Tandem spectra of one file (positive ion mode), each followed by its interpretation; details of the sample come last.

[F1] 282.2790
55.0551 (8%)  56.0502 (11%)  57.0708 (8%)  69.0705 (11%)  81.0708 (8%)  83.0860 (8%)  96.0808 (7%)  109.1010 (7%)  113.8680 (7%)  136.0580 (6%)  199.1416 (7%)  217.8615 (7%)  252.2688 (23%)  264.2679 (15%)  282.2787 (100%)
Tentatively the lipid SPB 18:1;O2 (C18H37NO2, [M+H-H2O]+). Eluted at 355 s.
Peak assignments: 55.0551: C4H7+ | 56.0502: C3H6N+ | 57.0708: C4H9+ | 69.0705: C5H9+ | 81.0708: C6H9+ | 83.0860: C6H11+ | 96.0808: C6H10N+ | 109.1010: C8H13+ | 252.2688: C17H34N+ (loss of CH2O) | 282.2787: C18H36NO+ precursor

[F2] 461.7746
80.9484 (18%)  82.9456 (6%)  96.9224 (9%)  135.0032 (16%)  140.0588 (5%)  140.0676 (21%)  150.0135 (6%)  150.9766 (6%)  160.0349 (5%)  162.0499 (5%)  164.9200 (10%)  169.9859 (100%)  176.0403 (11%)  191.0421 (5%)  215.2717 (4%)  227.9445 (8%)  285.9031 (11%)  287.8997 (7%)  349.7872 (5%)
Reads as inorganic or metal-containing ion. Eluted at 18 s.

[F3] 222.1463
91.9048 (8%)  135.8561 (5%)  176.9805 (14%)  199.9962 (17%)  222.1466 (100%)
Composition C11H21NNaO2+; not identified further. Another ion of the same compound would help confirm this. Eluted at 229 s.

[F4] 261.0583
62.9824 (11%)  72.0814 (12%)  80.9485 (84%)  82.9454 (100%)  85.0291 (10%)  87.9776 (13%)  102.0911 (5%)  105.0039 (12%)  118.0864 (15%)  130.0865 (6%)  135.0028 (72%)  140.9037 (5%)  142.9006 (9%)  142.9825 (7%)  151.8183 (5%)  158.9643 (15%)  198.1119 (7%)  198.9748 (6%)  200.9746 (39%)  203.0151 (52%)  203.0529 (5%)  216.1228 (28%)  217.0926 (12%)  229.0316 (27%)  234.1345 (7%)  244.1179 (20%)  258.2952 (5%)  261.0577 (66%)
Mass differences fit CH4O to 229.0316. Eluted at 20 s.

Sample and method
Source: Rattus norvegicus
MS platform: Q Exactive
Time: time point 4
Latitude and longitude as deposited: 42.06 N, 87.67 W
Method: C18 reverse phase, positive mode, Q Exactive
Treatment: prebiotic diet (GOS and polydextrose)
Strain: Sprague Dawley
Extract: methanol-water methanol-water (4:1)
Sleep: ad libitum
Material: blood plasma
Title: ONR Primary - Stool and Plasma
